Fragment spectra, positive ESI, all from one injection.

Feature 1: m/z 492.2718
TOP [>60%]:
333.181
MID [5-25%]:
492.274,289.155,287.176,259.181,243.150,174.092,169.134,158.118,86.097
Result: Best ion formula, uncertain: C25H38N3O7+. Observed at 486 s.
Fragment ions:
  86.097 C5H12N+
  158.118 C8H16NO2+
  169.134 C9H17N2O+
  174.092 C11H12NO+
  243.150 C15H19N2O+
  259.181 C16H23N2O+
  287.176 C17H23N2O2+
  289.155 C16H21N2O3+
  333.181 C18H25N2O4+
  492.274 C25H38N3O7+ precursor

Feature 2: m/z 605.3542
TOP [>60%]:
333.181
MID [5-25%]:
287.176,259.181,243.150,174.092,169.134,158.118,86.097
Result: Best ion formula, uncertain: C31H49N4O8+. Observed at 488 s.
Fragment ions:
  86.097 C5H12N+
  158.118 C8H16NO2+
  169.134 C9H17N2O+
  174.092 C11H12NO+
  243.150 C15H19N2O+
  259.181 C16H23N2O+
  287.176 C17H23N2O2+
  333.181 C18H25N2O4+

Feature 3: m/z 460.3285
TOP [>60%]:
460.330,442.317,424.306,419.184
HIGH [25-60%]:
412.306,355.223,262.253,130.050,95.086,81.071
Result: Best ion formula, uncertain: C24H46NO7+. This scan alone may not settle the call. Observed at 489 s.
Fragment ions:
  81.071 C6H9+
  95.086 C7H11+
  130.050 C5H8NO3+
  262.253 C18H32N+
  412.306 C23H42NO5+
  424.306 C24H42NO5+
  442.317 C24H44NO6+
  460.330 C24H46NO7+ precursor

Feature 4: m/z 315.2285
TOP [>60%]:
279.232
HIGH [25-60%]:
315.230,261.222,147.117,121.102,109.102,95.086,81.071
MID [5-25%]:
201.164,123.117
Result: Best ion formula, uncertain: C19H32NaO2+. Observed at 489 s.
Fragment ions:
  81.071 C6H9+
  95.086 C7H11+
  109.102 C8H13+
  121.102 C9H13+
  123.117 C9H15+
  147.117 C11H15+
  201.164 C15H21+
  261.222 C18H29O+
  279.232 C18H31O2+
  315.230 C19H32NaO2+ precursor

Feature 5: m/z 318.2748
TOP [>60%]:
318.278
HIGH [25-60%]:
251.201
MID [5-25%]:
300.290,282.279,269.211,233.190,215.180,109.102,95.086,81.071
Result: Small ions: 109.102 C8H13+, 95.086 C7H11+, 81.071 C6H9+. Ranked ion formulas (unconfirmed): C16H36N3O3+ (score 0.15, explains 80%). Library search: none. Observed at 491 s.

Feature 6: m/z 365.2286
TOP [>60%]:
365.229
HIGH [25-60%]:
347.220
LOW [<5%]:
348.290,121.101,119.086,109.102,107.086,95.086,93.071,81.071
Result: C19H34NaO5+; most likely C19H34O5 as [M+Na]+. No structure assigned. Observed at 491 s.
Fragment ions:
  81.071 C6H9+
  93.071 C7H9+
  95.086 C7H11+
  107.086 C8H11+
  109.102 C8H13+
  119.086 C9H11+
  121.101 C9H13+
  347.220 C19H32NaO4+
  365.229 C19H34NaO5+ precursor

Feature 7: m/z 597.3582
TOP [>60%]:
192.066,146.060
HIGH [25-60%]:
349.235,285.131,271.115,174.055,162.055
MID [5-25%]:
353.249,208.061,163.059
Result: Formula: undetermined. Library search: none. Observed at 491 s.

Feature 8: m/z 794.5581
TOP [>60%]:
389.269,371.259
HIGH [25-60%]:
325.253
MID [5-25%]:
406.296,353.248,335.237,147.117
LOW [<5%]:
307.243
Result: [2M+NH4]+ of C24H36O4; best candidate, uncertain: 3,12-Diketocholanic acid, CC(CCC(=O)O)C1CCC2C3CCC4CC(=O)CCC4(C)C3CC(=O)C12C. This ion alone may not settle the call. Observed at 494 s.
Fragment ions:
  147.117 C11H15+
  307.243 C23H31+
  325.253 C23H33O+
  335.237 C24H31O+
  353.248 C24H33O2+
  371.259 C24H35O3+
  389.269 C24H37O4+
  406.296 C24H40NO4+

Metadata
Sample origin: Mus musculus
Acquired on: Q Exactive
Study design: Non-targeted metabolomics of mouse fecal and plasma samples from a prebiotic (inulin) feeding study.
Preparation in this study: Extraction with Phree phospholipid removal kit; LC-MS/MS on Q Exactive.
This injection: extract: Phree phospholipid removal kit; material: feces; treatment: inulin prebiotic
Data set: Plasma and Fecal Samples
Keywords: metabolomics, plasma
